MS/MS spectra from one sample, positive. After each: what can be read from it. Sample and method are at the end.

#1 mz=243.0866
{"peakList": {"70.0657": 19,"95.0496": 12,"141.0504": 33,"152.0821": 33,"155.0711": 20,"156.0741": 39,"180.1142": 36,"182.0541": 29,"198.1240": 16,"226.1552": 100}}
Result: Fragments with one fitting formula: 152.0821 C7H10N3O+, 95.0496 C6H7O+. No confident formula. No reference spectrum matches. Observed at 1.0 min.

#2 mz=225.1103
{"peakList": {"95.0493": [5, "C6H7O+"],"111.0807": [10, "C7H11O+"],"123.0803": 6,"139.0756": [6, "C8H11O2+ (loss of C2H7NaO2)"],"161.0595": 9,"161.0962": 6,"179.0702": 17,"207.0652": 7,"207.1001": [7, "C10H16NaO3+ (loss of H2O)"],"225.1098": [100, "precursor"]}}
Result: Best ion formula, uncertain: C10H18NaO4+. The call may need more than this one scan. Confidence 0.74. Observed at 0.8 min.

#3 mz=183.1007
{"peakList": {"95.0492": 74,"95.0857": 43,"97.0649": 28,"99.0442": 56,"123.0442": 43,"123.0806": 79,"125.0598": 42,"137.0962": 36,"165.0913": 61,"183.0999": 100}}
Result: Precursor loses H2O to 165.0913, CH2O2 to 137.0962. Fragments with one fitting formula: 165.0913 C10H13O2+, 137.0962 C9H13O+, 125.0598 C7H9O2+, 123.0442 C7H7O2+, 99.0442 C5H7O2+, 97.0649 C6H9O+, 95.0857 C7H11+, 95.0492 C6H7O+. No confident formula. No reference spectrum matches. Observed at 0.9 min.

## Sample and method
Organism or sample type: Homo sapiens
MS platform: Q Exactive
Material: skin swab
Project: Pharm vs Control Skin study
Repository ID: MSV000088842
